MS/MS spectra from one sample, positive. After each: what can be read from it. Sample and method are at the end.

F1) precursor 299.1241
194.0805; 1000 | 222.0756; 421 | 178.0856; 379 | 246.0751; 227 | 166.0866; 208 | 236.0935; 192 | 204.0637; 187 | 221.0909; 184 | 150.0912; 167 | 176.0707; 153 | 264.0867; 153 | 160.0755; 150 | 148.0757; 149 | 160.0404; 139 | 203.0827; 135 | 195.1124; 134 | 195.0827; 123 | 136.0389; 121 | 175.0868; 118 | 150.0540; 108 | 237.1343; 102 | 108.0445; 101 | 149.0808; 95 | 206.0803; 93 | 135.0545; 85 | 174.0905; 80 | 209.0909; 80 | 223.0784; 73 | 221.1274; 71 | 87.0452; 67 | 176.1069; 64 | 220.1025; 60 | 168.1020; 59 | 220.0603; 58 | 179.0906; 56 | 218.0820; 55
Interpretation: Ion formula probably C13H19N2O6+. RT 1.7 min.
Annotated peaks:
- 87.0452 C4H7O2+
- 108.0445 C6H6NO+
- 135.0545 C7H7N2O+
- 136.0389 C7H6NO2+
- 148.0757 C9H10NO+
- 149.0808 C6H13O4+
- 150.0540 C8H8NO2+
- 150.0912 C9H12NO+
- 160.0404 C9H6NO2+
- 160.0755 C10H10NO+
- 166.0866 C9H12NO2+
- 168.1020 C9H14NO2+
- 174.0905 C11H12NO+
- 175.0868 C10H11N2O+
- 176.0707 C10H10NO2+
- 176.1069 C11H14NO+
- 178.0856 C10H12NO2+
- 194.0805 C10H12NO3+
- 195.1124 C10H15N2O2+
- 203.0827 C11H11N2O2+ loss of C2H8O4
- 206.0803 C11H12NO3+ loss of C2H7NO3
- 209.0909 C10H13N2O3+ loss of C3H6O3
- 218.0820 C12H12NO3+ loss of CH7NO3
- 220.0603 C11H10NO4+ loss of C2H9NO2
- 221.0909 C11H13N2O3+ loss of C2H6O3
- 221.1274 C12H17N2O2+ loss of CH2O4
- 222.0756 C11H12NO4+ loss of C2H7NO2
- 246.0751 C13H12NO4+ loss of 2 H2O + NH3
- 264.0867 C13H14NO5+ loss of H2O + NH3

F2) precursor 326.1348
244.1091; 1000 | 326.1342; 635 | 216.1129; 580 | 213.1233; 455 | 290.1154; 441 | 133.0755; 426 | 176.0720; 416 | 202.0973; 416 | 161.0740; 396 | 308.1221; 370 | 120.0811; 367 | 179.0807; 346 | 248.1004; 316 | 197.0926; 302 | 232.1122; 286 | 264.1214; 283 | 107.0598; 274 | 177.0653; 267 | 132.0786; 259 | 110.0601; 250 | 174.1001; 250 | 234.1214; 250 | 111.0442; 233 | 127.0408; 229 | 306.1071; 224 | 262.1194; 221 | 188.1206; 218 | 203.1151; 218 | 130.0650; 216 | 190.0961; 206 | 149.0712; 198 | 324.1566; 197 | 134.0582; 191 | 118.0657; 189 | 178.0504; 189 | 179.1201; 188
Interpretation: Ion C14H20N3O6+, likely [M+H]+ of C14H19N3O6; structure open. This scan alone may not settle the call. RT 1.9 min.
Annotated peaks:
- 107.0598 C6H7N2+
- 110.0601 C6H8NO+
- 111.0442 C6H7O2+
- 118.0657 C8H8N+
- 120.0811 C8H10N+
- 127.0408 C9H5N+•
- 130.0650 C9H8N+
- 133.0755 C8H9N2+
- 149.0712 C8H9N2O+
- 177.0653 C9H9N2O2+
- 178.0504 C9H8NO3+
- 179.0807 C9H11N2O2+
- 188.1206 C13H16O+•
- 190.0961 C10H12N3O+
- 197.0926 C9H13N2O3+
- 202.0973 C11H12N3O+
- 213.1233 C10H17N2O3+
- 216.1129 C12H14N3O+
- 244.1091 C13H14N3O2+ loss of CH6O4
- 262.1194 C13H16N3O3+ loss of CH2O2 + H2O
- 290.1154 C14H16N3O4+ loss of 2 H2O
- 308.1221 C14H18N3O5+ loss of H2O
- 326.1342 precursor

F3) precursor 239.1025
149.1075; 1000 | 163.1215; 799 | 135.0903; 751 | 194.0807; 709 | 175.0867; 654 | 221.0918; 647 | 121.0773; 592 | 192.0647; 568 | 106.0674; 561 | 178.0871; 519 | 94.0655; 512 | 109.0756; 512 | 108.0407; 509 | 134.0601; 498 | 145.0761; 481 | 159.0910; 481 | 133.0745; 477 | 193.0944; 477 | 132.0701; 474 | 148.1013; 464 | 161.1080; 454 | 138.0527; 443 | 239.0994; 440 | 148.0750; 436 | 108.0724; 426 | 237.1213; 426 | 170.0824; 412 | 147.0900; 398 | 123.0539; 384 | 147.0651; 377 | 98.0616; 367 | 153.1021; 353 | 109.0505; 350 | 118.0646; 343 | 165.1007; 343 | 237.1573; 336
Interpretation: Ion C11H15N2O4+, likely [M+H]+ of C11H14N2O4; structure open. RT 1.7 min.

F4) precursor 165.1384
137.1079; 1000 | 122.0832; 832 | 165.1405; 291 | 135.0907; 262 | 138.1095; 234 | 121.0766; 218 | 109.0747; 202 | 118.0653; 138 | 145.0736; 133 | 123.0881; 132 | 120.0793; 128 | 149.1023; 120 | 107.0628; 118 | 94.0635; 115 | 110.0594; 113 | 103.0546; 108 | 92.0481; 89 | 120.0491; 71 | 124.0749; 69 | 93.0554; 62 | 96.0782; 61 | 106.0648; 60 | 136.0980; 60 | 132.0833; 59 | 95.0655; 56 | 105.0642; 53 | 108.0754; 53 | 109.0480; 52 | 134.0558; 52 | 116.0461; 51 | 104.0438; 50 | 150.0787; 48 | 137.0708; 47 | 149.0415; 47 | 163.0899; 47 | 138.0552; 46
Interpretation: Ion C10H17N2+, likely [M+H]+ of C10H16N2; structure open. RT 1.6 min.
Annotated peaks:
- 106.0648 C7H8N+ loss of C3H9N
- 121.0766 C7H9N2+ loss of C3H8
- 122.0832 C7H10N2+•
- 137.1079 C8H13N2+ loss of C2H4
- 165.1405 precursor
Candidates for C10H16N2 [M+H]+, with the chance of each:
- 3,5-Dimethyl-2-isobutylpyrazine, Cc1cnc(CC(C)C)c(C)n1: 10%
- 2,5-Diethyl-3,6-dimethylpyrazine, CCc1nc(C)c(CC)nc1C: 7%
- 2,5-dimethyl-3-(2-methylpropyl)pyrazine, Cc1cnc(C)c(CC(C)C)n1: 4%
- other: 79%

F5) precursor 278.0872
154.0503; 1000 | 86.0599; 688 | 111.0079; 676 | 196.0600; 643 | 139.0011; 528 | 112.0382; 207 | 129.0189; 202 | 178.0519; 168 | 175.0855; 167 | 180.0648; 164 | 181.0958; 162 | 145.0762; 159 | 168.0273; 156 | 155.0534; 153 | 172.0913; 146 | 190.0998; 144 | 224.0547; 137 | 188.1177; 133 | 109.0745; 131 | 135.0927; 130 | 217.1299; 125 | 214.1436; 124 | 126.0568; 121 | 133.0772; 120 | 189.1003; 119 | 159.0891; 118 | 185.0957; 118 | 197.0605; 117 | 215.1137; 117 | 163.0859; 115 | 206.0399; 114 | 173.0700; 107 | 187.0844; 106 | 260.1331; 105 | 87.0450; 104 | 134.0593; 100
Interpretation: Neutral losses: 3 H2O to 224.0547. By mass alone: 154.0503 C7H8NO3+, 111.0079 C5H3O3+, 87.0450 C4H7O2+, 86.0599 C4H8NO+. RT 1.2 min.

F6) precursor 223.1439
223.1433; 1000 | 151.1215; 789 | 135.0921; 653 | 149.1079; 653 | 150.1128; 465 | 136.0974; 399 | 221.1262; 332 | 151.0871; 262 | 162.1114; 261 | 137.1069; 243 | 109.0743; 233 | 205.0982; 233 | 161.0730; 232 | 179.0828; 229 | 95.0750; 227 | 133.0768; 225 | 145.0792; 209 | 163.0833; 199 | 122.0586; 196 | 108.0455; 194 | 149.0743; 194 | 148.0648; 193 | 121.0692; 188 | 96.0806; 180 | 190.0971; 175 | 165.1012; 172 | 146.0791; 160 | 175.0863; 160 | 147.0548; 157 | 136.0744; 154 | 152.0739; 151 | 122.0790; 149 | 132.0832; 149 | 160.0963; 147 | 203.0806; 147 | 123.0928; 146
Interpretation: Composition C12H19N2O2+; not identified further. This scan alone may not settle the call. RT 1.8 min.

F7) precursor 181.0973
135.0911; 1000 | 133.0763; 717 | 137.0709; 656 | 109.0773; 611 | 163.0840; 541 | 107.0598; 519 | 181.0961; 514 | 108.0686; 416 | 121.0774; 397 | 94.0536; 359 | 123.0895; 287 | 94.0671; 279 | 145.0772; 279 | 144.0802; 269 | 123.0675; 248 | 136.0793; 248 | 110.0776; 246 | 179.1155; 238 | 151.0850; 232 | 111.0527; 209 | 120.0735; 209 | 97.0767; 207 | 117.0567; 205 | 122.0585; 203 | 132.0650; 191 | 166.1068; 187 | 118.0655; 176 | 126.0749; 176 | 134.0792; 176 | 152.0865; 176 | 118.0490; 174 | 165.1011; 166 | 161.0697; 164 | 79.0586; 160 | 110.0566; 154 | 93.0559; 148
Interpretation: Composition C9H13N2O2+; not identified further. RT 1.9 min.

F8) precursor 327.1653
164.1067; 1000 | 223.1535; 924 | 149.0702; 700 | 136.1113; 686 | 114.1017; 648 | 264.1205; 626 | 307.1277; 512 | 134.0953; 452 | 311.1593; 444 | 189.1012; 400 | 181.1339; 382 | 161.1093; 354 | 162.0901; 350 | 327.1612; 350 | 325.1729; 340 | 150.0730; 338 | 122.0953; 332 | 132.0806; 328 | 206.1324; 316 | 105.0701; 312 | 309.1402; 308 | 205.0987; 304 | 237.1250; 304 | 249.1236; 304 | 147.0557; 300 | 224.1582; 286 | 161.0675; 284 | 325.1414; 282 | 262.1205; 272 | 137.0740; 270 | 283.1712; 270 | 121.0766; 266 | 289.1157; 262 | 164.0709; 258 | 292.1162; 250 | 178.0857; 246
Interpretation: By mass alone: 132.0806 C9H10N+, 114.1017 C5H12N3+, 105.0701 C8H9+. RT 1.8 min.

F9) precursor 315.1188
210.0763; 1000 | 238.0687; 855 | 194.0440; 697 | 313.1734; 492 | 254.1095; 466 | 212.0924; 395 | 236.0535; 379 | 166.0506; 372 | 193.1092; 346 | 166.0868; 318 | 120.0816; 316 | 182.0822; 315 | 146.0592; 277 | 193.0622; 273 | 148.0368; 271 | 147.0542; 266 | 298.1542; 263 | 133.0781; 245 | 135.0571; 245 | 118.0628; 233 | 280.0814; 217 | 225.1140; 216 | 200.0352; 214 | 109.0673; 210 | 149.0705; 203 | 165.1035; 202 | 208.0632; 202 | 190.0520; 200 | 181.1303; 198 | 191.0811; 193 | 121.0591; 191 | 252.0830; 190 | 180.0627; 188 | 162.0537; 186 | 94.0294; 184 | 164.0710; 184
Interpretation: Composition C13H19N2O7+; not identified further. This scan alone may not settle the call. RT 1.4 min.
Annotated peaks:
- 94.0294 C5H4NO+
- 120.0816 C8H10N+
- 146.0592 C9H8NO+
- 147.0542 C8H7N2O+
- 149.0705 C8H9N2O+
- 162.0537 C9H8NO2+
- 164.0710 C9H10NO2+
- 166.0506 C8H8NO3+
- 166.0868 C9H12NO2+
- 182.0822 C9H12NO3+
- 191.0811 C10H11N2O2+
- 193.1092 C11H15NO2+•
- 194.0440 C9H8NO4+
- 200.0352 C11H6NO3+
- 210.0763 C10H12NO4+
- 212.0924 C10H14NO4+
- 236.0535 C11H10NO5+ loss of C2H9NO2
- 280.0814 C13H14NO6+ loss of H2O + NH3

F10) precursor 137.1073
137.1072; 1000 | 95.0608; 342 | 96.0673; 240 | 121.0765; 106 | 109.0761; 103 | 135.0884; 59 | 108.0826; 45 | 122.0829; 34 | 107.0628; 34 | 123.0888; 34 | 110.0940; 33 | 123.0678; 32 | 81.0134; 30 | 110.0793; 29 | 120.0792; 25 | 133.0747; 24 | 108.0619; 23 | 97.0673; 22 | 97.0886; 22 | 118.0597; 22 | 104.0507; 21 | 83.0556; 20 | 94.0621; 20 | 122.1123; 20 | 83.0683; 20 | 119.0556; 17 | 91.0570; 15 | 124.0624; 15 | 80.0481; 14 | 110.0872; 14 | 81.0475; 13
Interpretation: Composition C8H13N2+; not identified further. This scan alone may not settle the call. RT 1.3 min.
Annotated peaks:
- 95.0608 C5H7N2+ loss of C3H6
- 109.0761 C6H9N2+ loss of C2H4
- 121.0765 C7H9N2+ loss of CH4
- 137.1072 precursor

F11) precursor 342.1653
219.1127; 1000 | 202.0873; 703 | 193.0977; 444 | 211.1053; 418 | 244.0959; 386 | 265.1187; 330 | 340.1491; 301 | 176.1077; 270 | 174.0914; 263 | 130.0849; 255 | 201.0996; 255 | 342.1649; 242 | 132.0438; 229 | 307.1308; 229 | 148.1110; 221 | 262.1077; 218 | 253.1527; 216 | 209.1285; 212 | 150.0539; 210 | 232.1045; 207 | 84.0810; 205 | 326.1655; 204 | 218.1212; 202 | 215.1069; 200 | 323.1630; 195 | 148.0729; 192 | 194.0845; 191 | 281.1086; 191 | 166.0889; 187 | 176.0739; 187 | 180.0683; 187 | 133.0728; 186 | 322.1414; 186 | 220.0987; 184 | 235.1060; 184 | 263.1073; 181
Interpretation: By mass alone: 84.0810 C5H10N+. Often a marker: 84.0810 (lysine or pipecolate immonium); isomers are possible. Candidate ion formulas, none certain: C15H24N3O6+ (100% of fragment height). RT 1.6 min.

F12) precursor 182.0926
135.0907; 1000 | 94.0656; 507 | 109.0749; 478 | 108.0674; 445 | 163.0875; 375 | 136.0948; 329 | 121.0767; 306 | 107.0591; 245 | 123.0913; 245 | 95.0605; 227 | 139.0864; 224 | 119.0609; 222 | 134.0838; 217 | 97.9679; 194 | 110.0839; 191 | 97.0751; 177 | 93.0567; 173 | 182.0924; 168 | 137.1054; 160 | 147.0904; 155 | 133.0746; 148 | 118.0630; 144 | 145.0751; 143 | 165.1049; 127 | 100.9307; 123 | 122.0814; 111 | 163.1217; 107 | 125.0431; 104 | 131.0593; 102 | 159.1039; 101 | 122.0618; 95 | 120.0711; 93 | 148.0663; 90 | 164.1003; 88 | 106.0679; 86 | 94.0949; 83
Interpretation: Composition C8H12N3O2+; not identified further. RT 1.7 min.

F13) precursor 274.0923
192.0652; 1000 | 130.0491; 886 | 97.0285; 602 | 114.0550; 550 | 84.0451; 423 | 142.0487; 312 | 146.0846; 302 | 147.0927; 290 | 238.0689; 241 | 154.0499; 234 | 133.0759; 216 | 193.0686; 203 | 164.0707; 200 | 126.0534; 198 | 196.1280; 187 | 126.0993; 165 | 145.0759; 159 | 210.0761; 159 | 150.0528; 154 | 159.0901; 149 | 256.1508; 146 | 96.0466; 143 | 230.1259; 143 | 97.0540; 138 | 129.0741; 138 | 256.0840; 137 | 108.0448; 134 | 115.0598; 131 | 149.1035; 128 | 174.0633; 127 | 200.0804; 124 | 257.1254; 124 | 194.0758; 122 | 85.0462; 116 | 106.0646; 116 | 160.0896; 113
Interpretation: Ion formula probably C11H16NO7+. RT 1.7 min.
Annotated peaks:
- 84.0451 C4H6NO+
- 97.0285 C5H5O2+
- 106.0646 C7H8N+
- 108.0448 C6H6NO+
- 114.0550 C5H8NO2+
- 130.0491 C5H8NO3+
- 142.0487 C6H8NO3+
- 154.0499 C7H8NO3+
- 164.0707 C9H10NO2+
- 192.0652 C10H10NO3+ loss of CH6O4
- 210.0761 C10H12NO4+ loss of CH2O2 + H2O

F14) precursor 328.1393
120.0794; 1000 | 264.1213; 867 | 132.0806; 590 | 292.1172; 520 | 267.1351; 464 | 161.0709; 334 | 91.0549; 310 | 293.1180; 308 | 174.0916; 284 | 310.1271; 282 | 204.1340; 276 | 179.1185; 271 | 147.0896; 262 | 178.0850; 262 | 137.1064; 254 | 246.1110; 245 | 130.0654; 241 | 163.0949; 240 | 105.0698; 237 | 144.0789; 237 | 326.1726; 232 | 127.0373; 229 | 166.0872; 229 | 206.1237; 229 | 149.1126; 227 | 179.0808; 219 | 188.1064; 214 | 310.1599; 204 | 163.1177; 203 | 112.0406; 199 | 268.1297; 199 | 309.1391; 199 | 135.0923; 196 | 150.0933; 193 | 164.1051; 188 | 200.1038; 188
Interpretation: Ion formula probably C15H22NO7+. RT 1.8 min.

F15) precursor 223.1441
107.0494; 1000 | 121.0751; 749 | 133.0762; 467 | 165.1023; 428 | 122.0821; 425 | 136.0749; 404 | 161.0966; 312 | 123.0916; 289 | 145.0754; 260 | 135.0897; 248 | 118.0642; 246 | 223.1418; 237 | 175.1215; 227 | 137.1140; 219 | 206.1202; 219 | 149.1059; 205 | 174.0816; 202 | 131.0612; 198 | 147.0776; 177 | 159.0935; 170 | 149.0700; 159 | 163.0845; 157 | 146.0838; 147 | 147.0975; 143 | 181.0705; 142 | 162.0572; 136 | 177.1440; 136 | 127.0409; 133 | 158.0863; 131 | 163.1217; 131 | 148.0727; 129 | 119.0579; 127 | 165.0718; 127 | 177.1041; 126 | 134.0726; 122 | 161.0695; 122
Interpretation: Ion formula probably C12H19N2O2+. RT 1.5 min.
Annotated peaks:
- 107.0494 C7H7O+
- 118.0642 C8H8N+
- 121.0751 C7H9N2+
- 123.0916 C7H11N2+
- 127.0409 C9H5N+•
- 133.0762 C8H9N2+ loss of C4H10O2
- 134.0726 C9H10O+•
- 136.0749 C8H10NO+ loss of C4H9NO
- 145.0754 C9H9N2+ loss of C3H10O2
- 146.0838 C9H10N2+•
- 149.0700 C8H9N2O+ loss of C4H10O
- 161.0966 C11H13O+ loss of CH6N2O
- 163.1217 C10H15N2+ loss of C2H4O2
- 165.1023 C9H13N2O+ loss of C3H6O
- 175.1215 C11H15N2+ loss of CH4O2
- 223.1418 precursor

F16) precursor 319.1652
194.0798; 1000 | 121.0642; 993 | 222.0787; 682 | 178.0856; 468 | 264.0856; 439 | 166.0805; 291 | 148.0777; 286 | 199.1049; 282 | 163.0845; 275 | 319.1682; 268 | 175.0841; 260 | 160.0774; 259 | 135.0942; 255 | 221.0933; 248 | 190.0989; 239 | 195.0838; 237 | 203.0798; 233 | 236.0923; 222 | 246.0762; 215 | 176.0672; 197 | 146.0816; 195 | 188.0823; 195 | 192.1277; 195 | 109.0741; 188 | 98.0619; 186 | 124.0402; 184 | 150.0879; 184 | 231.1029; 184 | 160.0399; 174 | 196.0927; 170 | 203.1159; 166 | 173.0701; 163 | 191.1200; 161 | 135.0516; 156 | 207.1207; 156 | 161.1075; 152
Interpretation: Ion formula probably C17H23N2O4+. RT 1.9 min.
Annotated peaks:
- 121.0642 C8H9O+
- 124.0402 C6H6NO2+
- 146.0816 C6H12NO3+
- 160.0399 C9H6NO2+
- 161.1075 C10H13N2+
- 173.0701 C10H9N2O+
- 178.0856 C10H12NO2+
- 188.0823 C12H12O2+•
- 190.0989 C12H14O2+•
- 194.0798 C10H12NO3+
- 203.0798 C11H11N2O2+
- 221.0933 C11H13N2O3+ loss of C6H10O
- 222.0787 C14H10N2O+•
- 231.1029 C14H15O3+ loss of C3H8N2O
- 236.0923 C12H14NO4+ loss of C5H9N
- 246.0762 C13H12NO4+ loss of C4H11N
- 319.1682 precursor

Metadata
Organism: Solanum tuberosum
MS platform: maXis Impact
Preparation in this study: Potato samples processed by six cooking methods, extracted, 5 ul injected on C18 reversed-phase UHPLC, Bruker maXis Impact, positive-mode LC-MS/MS.
Run details: flesh color: White; strain: Russet Burbank; material: potato tuber; method: C18 reversed-phase, positive polarity, maXis Impact; treatment: Chips
Dataset: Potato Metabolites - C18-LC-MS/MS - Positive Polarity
Tags: Potato metabolites
Repository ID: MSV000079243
